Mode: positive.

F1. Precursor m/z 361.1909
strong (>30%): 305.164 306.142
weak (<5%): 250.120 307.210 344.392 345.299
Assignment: Ion formula probably C20H26FN2O3+. This scan alone may not settle the call. Retention 2158 s.

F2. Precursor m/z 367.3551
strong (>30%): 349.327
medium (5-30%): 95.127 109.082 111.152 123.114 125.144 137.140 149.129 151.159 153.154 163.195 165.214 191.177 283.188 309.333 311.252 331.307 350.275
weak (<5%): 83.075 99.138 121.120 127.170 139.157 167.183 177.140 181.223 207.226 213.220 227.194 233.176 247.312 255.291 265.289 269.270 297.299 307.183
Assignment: The ion is C24H47O2+. This scan alone may not settle the call. Some main peaks are unassigned, so the spectrum may be mixed. Retention 2162 s.

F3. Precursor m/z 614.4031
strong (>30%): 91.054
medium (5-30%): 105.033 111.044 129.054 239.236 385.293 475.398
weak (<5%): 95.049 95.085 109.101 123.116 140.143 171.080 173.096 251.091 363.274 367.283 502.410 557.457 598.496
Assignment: C36H56NO7+; most likely C36H52O7 as [M+NH4]+. No structure assigned. (p = 0.86). Retention 2167 s.
Structure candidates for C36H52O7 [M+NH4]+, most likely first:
- 18% CCCCCCCCCCCCCCCC(=O)OCC(O)C1OC(c2ccccc2)OC2COC(c3ccccc3)OC21
- 10% CC(C)CCCCCCCCCCCCC(=O)OCC(O)C1OC(c2ccccc2)OC2COC(c3ccccc3)OC21
- 72% none of these
Peaks:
- m/z 91.054 C7H7+
- m/z 105.033 C7H5O+
- m/z 111.044 C6H7O2+
- m/z 129.054 C6H9O3+
- m/z 239.236 C16H31O+
- m/z 385.293 C22H41O5+

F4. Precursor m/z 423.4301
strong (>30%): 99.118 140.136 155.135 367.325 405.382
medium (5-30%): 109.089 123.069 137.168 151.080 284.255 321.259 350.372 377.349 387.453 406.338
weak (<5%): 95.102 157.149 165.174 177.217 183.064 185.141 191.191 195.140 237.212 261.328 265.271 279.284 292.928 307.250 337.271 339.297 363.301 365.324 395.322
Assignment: Ion formula probably C27H55N2O+. This scan alone may not settle the call. Some main peaks are unassigned, so the spectrum may be mixed. Retention 2176 s.

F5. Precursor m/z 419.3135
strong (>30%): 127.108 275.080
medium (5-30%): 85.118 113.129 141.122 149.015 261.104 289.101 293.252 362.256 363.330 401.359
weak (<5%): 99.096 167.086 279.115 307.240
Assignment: Ion formula probably C26H43O4+. Some main peaks are unassigned, so the spectrum may be mixed. Retention 2186 s.

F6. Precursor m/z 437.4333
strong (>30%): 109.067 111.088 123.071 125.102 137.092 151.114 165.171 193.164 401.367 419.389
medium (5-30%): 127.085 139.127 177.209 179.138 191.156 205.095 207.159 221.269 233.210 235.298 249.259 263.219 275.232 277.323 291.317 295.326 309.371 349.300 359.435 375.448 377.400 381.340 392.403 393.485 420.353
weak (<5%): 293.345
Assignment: The ion is C29H57O2+. This scan alone may not settle the call. Some main peaks are unassigned, so the spectrum may be mixed. Retention 2196 s.

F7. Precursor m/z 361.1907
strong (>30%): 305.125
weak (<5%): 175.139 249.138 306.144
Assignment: Ion formula probably C21H30O3P+. This scan alone may not settle the call. Some main peaks are unassigned, so the spectrum may be mixed. Retention 2201 s.

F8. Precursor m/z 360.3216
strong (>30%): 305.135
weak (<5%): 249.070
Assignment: The ion is C22H43NNaO+. Another ion of the same compound would help confirm this. Some main peaks are unassigned, so the spectrum may be mixed. Retention 2202 s.

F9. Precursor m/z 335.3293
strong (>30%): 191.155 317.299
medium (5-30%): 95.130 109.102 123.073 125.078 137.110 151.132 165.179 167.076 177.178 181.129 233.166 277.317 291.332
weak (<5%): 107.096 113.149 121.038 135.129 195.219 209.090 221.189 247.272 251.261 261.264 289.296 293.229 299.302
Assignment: The ion is C23H43O+. This scan alone may not settle the call. Some main peaks are unassigned, so the spectrum may be mixed. Retention 2212 s.

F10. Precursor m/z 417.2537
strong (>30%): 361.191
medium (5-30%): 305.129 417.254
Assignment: C25H38O3P+; most likely C25H37O3P as [M+H]+. No structure assigned. Likely class: Benzene and substituted derivatives. This scan alone may not settle the call. (p = 0.84). Retention 2214 s.
Structure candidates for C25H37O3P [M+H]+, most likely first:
- 6% CC(C)(C)c1ccc(OP(C)(=O)Oc2ccc(C(C)(C)C)cc2C(C)(C)C)cc1 (in silico)
- 4% Cc1ccc(OP(O)Oc2ccc(C(C)(C)C)cc2C(C)(C)C)c(C(C)(C)C)c1
- 3% Cc1cc(C(C)(C)C)ccc1OP(O)Oc1ccc(C(C)(C)C)cc1C(C)(C)C
- 87% none of these
Peaks:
- m/z 305.129 C17H22O3P+
- m/z 361.191 C21H30O3P+ (loss of C4H8)
- m/z 417.254 C25H38O3P+ precursor

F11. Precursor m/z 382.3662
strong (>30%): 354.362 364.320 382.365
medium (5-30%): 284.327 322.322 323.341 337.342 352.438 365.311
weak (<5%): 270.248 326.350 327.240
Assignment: The ion is C24H48NO2+. This scan alone may not settle the call. Some main peaks are unassigned, so the spectrum may be mixed. Retention 2217 s.

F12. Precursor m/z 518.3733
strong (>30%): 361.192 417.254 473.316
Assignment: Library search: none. Candidate ion formulas, none certain: C31H53NO3P+ (score 0.26, explains 100%). Neutral losses: C2H7N to 473.316. Retention 2220 s.

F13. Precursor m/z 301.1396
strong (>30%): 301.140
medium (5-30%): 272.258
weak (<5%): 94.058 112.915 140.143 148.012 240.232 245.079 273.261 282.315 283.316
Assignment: Ion formula probably C16H22NaO4+. Retention 2221 s.

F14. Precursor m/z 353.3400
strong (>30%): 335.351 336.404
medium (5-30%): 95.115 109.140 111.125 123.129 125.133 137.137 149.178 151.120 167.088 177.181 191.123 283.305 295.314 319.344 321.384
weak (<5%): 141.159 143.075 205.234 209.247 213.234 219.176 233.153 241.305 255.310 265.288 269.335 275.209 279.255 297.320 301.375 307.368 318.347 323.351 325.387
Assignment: The ion is C23H45O2+. This scan alone may not settle the call. Some main peaks are unassigned, so the spectrum may be mixed. Retention 2226 s.

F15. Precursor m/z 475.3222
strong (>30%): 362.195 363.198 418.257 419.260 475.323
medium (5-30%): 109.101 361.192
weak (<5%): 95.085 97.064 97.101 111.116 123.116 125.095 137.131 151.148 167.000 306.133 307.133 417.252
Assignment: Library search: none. No formula scored well. Neutral losses: C4H8 to 419.260. Low-mass fragments fit 109.101 C8H13+. Retention 2229 s.

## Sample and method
Organism or sample type: Homo sapiens
Instrument: LTQ Orbitrap Velos
Method: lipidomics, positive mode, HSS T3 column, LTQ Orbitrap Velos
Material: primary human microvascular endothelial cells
Time: 24 h
Extract: MPLEx chloroform phase (lipids)
Treatment: icMERS-CoV infection
Title: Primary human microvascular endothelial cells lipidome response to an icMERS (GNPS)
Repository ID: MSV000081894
